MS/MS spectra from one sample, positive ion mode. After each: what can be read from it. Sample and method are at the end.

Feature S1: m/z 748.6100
strong (>30%): 184.034 [C4H11NO5P+] 364.253 607.590
medium (5-30%): 185.011 385.267 730.516
weak (<5%): 186.020 390.268 605.583 606.582
What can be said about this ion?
A weak lead: PE O-37:0, C42H86NO7P, [M+H]+. This scan alone may not settle the call. (p = 0.53). Retention time: 53.0 min.

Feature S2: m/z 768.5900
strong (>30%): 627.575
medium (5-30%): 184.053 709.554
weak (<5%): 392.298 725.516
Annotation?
Tentative composition C44H83NO7P+. Retention time: 53.0 min.

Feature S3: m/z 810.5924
strong (>30%): 184.038 751.565 [C44H80O7P+]
medium (5-30%): 625.565 [C39H78O3P+] 627.573 [C42H75O3+] 655.603 [C44H79O3+] 669.648 750.608
weak (<5%): 185.021 752.540
Which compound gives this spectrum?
Tentative composition C46H85NO8P+. This scan alone may not settle the call. (p = 0.68). Retention time: 51.9 min.

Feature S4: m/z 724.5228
strong (>30%): 361.270 [C23H37O3+] 364.226
medium (5-30%): 364.855 706.565
weak (<5%): 600.552 681.504
What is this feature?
The ion is C41H75NO7P+. Class: Glycerophospholipids. This scan alone may not settle the call. (p = 0.91). Retention time: 52.8 min.

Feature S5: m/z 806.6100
strong (>30%): 392.284 415.311 421.330 [C26H45O4+] 446.346
medium (5-30%): 184.022 361.263 385.277 386.286 387.338 418.321 420.331 422.324 [C25H44NO4+] 665.609 788.643
weak (<5%): 294.289 389.313 392.938 747.543
Best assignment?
Tentative composition C47H85NO7P+. This scan alone may not settle the call. (p = 0.70). Retention time: 52.9 min.

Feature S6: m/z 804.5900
strong (>30%): 420.280
medium (5-30%): 183.999 [C3H7NO6P+] 385.239 605.548 [C39H73O4+] 786.600
weak (<5%): 184.989 420.939 663.565 760.554 [C45H79NO6P+] 761.521
What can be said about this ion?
The ion is C47H83NO7P+. Class: Glycerophospholipids. This scan alone may not settle the call. (p = 0.92). Retention time: 52.5 min.

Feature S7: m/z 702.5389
strong (>30%): 364.254
medium (5-30%): 339.251 [C20H35O4+] 684.549
weak (<5%): 390.245 392.290 [C20H43NO4P+]
What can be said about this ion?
Tentative composition C39H77NO7P+. (p = 0.69). Retention time: 52.2 min.

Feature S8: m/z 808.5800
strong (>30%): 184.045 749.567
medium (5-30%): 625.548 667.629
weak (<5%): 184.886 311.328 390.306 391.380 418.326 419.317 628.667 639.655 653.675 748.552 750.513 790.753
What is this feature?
Tentative composition C46H83NO8P+. This scan alone may not settle the call. Retention time: 51.8 min.

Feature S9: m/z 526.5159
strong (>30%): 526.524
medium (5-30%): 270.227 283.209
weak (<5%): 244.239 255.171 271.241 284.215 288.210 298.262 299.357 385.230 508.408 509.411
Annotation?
Tentative composition C33H68NO3+. This scan alone may not settle the call. Retention time: 52.6 min.

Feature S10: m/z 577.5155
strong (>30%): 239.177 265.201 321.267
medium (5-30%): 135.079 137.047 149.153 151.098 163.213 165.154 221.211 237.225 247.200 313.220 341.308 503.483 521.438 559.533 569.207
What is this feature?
The ion is C37H69O4+. This scan alone may not settle the call. Retention time: 52.2 min.

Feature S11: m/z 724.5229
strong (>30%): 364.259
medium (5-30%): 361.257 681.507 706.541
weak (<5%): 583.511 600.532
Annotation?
Tentative composition C41H75NO7P+. (p = 0.70). Retention time: 51.8 min.

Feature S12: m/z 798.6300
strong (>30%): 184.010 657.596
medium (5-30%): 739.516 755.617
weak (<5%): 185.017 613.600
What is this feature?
Tentative composition C46H89NO7P+. Much of the strong signal is not assigned to this ion. Retention time: 52.7 min.

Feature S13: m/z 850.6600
strong (>30%): 184.014 [C7H7NO3P+]
medium (5-30%): 184.994 651.549 709.628
weak (<5%): 551.547 577.555 719.637 791.584 [C47H84O7P+] 832.601
Identity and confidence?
A weak lead: PC 42:3, C50H94NO8P, [M+H-H2O]+. This scan alone may not settle the call. (p = 0.67). Retention time: 52.8 min.

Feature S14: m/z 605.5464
strong (>30%): 265.197 [C20H25+] 267.223
medium (5-30%): 135.038 149.138 151.165 165.148 247.218 249.193 266.137 321.243 [C20H33O3+] 341.282 531.533 549.556 [C37H73O2+] 587.570
weak (<5%): 137.041 163.157 322.267 323.272 [C24H35+]
What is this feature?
The ion is C39H73O4+. Class: Glycerolipids. This scan alone may not settle the call. (p = 0.94). Retention time: 52.5 min.

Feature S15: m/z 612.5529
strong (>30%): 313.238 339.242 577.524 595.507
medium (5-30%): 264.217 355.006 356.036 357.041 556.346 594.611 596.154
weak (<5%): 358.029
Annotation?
Tentative composition C37H74NO5+. Retention time: 53.3 min.

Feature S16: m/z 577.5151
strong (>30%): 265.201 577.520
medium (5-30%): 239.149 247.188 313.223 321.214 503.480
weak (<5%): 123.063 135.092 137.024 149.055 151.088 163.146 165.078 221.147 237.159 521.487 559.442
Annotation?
The ion is C37H69O4+. This scan alone may not settle the call. Retention time: 53.3 min.

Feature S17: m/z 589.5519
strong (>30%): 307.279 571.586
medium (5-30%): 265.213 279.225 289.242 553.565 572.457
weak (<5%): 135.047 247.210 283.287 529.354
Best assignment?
The ion is C39H73O3+. This scan alone may not settle the call. Much of the strong signal is not assigned to this ion. Retention time: 53.3 min.

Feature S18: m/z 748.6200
strong (>30%): 183.996 364.220 607.565 [C39H75O4+]
medium (5-30%): 184.991 186.004 385.242 605.567 [C36H78O4P+] 606.571 730.541
weak (<5%): 390.257
Best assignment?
Tentative composition C42H87NO7P+. This scan alone may not settle the call. (p = 0.73). Retention time: 51.9 min.

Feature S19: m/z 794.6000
strong (>30%): 184.006 653.578 735.549
weak (<5%): 184.973 406.310 432.345 526.341 611.523 614.628 639.578 [C40H80O3P+] 652.699 654.274 736.487 776.557
Best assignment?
Tentative composition C46H85NO7P+. Retention time: 53.0 min.

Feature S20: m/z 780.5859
strong (>30%): 389.326 392.287 [C20H43NO4P+]
medium (5-30%): 639.590 762.595
Annotation?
Tentative composition C45H83NO7P+. Class: Glycerophospholipids. (p = 0.69). Retention time: 52.3 min.

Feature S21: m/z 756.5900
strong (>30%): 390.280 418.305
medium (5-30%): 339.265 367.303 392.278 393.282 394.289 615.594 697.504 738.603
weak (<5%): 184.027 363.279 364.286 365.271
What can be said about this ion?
Tentative composition C43H83NO7P+. This scan alone may not settle the call. Retention time: 52.7 min.

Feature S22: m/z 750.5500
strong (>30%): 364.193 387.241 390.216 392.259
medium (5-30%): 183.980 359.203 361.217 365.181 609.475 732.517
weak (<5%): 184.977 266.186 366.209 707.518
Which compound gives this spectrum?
Tentative formulas, best first: C43H76NO9+ (score 0.26, explains 92%). Retention time: 52.7 min.

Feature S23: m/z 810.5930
strong (>30%): 183.994 629.622 [C43H81O2+] 630.630 751.532 [C43H76O8P+]
medium (5-30%): 625.514 627.558 628.616 631.680 647.631 [C43H83O3+] 648.636 750.520
weak (<5%): 184.899 617.612 632.651 646.647 [C43H84NO2+] 655.593 669.668 793.487
Best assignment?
A weak lead: PC 38:4, C46H84NO8P, [M+H]+. This scan alone may not settle the call. (p = 0.67). Retention time: 52.9 min.

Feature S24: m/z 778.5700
strong (>30%): 387.276 392.278 [C23H38NO4+]
medium (5-30%): 390.266 393.276 418.280 637.569 735.556 760.580
weak (<5%): 184.019 389.294 394.281 420.293
What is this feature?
Tentative composition C45H81NO7P+. Class: Glycerophospholipids. This scan alone may not settle the call. (p = 0.87). Retention time: 53.0 min.

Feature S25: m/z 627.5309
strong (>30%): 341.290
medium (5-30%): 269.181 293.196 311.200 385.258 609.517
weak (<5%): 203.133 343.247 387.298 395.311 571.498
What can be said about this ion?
Tentative composition C41H71O4+. This scan alone may not settle the call. Much of the strong signal is not assigned to this ion. Retention time: 52.7 min.

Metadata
Source: Homo sapiens
Mass spectrometer: LTQ Orbitrap Velos
Preparation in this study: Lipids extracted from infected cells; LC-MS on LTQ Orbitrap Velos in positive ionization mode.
Material: cells
Dose: MOI 5
Treatment: mock infection
Strain: 2B4
Time: 12 h post-infection
Method: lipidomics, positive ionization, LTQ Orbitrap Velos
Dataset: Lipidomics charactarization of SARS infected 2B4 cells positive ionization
Keywords: proteomics
